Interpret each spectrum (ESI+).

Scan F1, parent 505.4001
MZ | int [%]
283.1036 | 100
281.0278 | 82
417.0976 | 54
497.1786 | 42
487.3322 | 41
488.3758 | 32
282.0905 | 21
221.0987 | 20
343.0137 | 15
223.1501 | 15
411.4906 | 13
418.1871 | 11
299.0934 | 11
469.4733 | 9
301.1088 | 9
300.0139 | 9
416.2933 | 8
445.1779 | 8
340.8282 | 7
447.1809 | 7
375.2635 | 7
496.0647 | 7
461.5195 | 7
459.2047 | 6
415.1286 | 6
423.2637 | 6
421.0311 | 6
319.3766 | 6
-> Tentative composition C30H53N2O4+. A better scan would help confirm this. Some main peaks are unassigned, so the spectrum may be mixed. RT 18.6 min.

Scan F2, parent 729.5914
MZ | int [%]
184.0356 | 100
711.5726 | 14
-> Likely formula C41H81N2O6P ([M+H]+, ion C41H82N2O6P+). Class: Sphingolipids. A better scan would help confirm this. RT 18.6 min.

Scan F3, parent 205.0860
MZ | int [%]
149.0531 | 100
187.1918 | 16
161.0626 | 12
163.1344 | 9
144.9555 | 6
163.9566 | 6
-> Tentative composition C12H13O3+. A better scan would help confirm this. Some main peaks are unassigned, so the spectrum may be mixed. RT 18.8 min.

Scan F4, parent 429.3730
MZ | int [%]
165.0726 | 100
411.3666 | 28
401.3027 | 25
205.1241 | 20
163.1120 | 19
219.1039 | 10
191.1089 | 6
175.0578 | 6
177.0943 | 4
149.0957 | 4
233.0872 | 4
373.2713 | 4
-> Composition C29H49O2+; not identified further. A better scan would help confirm this. Some main peaks are unassigned, so the spectrum may be mixed. RT 18.9 min.

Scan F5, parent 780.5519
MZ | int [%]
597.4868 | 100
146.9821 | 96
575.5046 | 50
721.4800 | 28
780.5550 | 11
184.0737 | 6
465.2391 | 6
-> Likely formula C42H80NO8P ([M+Na]+, ion C42H80NNaO8P+). Class: Glycerophospholipids. RT 19.0 min.

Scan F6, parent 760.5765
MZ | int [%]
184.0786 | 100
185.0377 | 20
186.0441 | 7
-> Tentative composition C42H81NO8P+. What was isolated is the M+2 isotope of that ion. RT 19.0 min.

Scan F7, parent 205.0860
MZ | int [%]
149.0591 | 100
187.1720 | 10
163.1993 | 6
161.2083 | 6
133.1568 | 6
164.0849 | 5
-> Tentative composition C12H13O3+. RT 19.2 min.

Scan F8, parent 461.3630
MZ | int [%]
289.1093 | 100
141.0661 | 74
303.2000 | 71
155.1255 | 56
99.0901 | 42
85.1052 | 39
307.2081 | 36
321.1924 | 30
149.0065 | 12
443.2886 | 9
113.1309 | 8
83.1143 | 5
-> Composition C29H49O4+; not identified further. A better scan would help confirm this. Some main peaks are unassigned, so the spectrum may be mixed. RT 19.3 min.

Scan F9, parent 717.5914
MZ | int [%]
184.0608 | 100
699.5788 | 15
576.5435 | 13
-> Tentative composition C40H82N2O6P+. A better scan would help confirm this. RT 19.3 min.

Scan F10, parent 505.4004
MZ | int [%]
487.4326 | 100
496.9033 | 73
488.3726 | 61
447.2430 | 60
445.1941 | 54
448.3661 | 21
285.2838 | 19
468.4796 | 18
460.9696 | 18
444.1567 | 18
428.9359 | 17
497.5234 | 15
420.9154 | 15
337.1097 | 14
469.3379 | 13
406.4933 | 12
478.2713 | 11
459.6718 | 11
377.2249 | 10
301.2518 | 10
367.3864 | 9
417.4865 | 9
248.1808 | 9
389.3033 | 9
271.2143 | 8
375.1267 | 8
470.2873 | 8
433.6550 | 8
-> Tentative composition C30H53N2O4+. A better scan would help confirm this. RT 19.4 min.

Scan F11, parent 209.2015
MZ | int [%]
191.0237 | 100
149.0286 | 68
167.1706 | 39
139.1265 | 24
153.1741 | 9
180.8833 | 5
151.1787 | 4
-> Composition C13H25N2+; not identified further. A better scan would help confirm this. Some main peaks are unassigned, so the spectrum may be mixed. RT 19.7 min.

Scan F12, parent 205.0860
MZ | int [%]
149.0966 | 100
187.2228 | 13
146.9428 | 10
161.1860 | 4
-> Tentative composition C12H13O3+. RT 19.7 min.
Structure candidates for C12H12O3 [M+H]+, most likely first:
  4-ethyl-7-methoxycoumarin, CCc1cc(=O)oc2cc(OC)ccc12, p=42%
  other, p=58%

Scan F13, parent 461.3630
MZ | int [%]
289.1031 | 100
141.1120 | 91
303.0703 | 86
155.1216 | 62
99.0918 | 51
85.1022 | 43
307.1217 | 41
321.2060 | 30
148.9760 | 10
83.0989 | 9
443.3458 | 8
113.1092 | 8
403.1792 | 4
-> Composition C29H49O4+; not identified further. A better scan would help confirm this. Some main peaks are unassigned, so the spectrum may be mixed. RT 19.8 min.

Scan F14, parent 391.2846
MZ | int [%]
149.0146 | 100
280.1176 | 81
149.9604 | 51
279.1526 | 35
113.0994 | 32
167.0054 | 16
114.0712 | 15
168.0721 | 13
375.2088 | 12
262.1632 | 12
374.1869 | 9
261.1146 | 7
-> Tentative composition C24H39O4+. A better scan would help confirm this. Some main peaks are unassigned, so the spectrum may be mixed. RT 19.9 min.

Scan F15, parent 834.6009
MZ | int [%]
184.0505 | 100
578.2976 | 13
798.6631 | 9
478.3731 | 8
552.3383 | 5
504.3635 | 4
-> Tentative composition C48H85NO8P+. A better scan would help confirm this. RT 20.2 min.

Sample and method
Sample origin: Homo sapiens
MS platform: LTQ Velos ETD
Sample metadata: method: lipidomics LC-MS/MS positive mode; material: cerebrospinal fluid; clinical group: reference population (no known metabolic disease)
Title: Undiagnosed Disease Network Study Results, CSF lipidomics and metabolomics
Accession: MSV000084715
